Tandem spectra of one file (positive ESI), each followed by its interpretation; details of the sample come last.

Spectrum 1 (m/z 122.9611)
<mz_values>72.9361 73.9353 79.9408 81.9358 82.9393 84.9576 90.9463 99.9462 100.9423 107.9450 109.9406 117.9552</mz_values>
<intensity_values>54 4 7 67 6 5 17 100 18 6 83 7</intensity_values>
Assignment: Reads as inorganic or metal-containing ion. Confidence 0.80. Eluted at 750 s.

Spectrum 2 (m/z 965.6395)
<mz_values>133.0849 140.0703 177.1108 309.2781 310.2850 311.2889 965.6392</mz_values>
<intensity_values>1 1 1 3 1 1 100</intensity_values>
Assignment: Low-mass fragments fit 140.0703 C7H10NO2+, 133.0849 C6H13O3+. Often a marker: 133.0849 (polyethylene glycol unit); isomers are possible. Formula: undetermined. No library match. Eluted at 499 s.

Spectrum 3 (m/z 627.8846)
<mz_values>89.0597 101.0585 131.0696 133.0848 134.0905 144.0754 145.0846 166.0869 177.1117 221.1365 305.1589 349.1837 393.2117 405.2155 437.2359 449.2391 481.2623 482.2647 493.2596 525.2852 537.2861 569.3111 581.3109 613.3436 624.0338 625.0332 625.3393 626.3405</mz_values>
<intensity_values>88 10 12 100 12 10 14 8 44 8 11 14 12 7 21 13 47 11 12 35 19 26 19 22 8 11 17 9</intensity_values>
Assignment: Low-mass fragments fit 131.0696 C6H11O3+, 89.0597 C4H9O2+. Often a marker: 89.0597 (polyethylene glycol unit); isomers are possible. Formula: undetermined. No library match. Eluted at 250 s.

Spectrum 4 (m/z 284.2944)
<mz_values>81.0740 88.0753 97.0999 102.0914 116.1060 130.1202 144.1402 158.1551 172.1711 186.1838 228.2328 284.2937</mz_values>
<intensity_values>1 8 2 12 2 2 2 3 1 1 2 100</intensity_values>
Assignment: Likely formula C18H37NO ([M+H]+, ion C18H38NO+). Confidence 0.79. Eluted at 517 s.
Peak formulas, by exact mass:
- 88.0753 C4H10NO+
- 97.0999 C7H13+
- 102.0914 C5H12NO+
- 116.1060 C6H14NO+
- 186.1838 C11H24NO+
- 284.2937 C18H38NO+ (precursor)

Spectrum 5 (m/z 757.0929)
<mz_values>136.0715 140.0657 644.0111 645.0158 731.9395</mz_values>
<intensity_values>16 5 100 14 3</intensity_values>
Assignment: Tentative formulas, best first: C20H30N4O25P+ (score 0.26, explains 92%). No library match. Eluted at 92 s.

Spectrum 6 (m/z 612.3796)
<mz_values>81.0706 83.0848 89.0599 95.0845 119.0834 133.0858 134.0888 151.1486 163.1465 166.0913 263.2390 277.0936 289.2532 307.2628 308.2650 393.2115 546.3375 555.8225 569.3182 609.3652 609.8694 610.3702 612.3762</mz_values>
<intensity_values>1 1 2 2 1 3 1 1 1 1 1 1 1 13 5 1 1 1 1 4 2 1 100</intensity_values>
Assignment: Low-mass fragments fit 133.0858 C6H13O3+, 95.0845 C7H11+, 89.0599 C4H9O2+. Often a marker: 133.0858 (polyethylene glycol unit); isomers are possible. Formula: undetermined. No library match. Eluted at 407 s.

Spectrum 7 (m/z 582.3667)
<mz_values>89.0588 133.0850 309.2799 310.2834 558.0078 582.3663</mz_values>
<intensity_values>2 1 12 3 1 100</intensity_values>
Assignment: Low-mass fragments fit 133.0850 C6H13O3+, 89.0588 C4H9O2+. Often a marker: 89.0588 (polyethylene glycol unit); isomers are possible. Formula: undetermined. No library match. Eluted at 494 s.

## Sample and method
Source given for the study: Marine Sediment
Mass spectrometer: impact
Method: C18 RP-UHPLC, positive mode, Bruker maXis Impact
Extract: 50% methanol
Material: marine reef sediment
Study: SEED Sediment Samples Dec 2018
Accession: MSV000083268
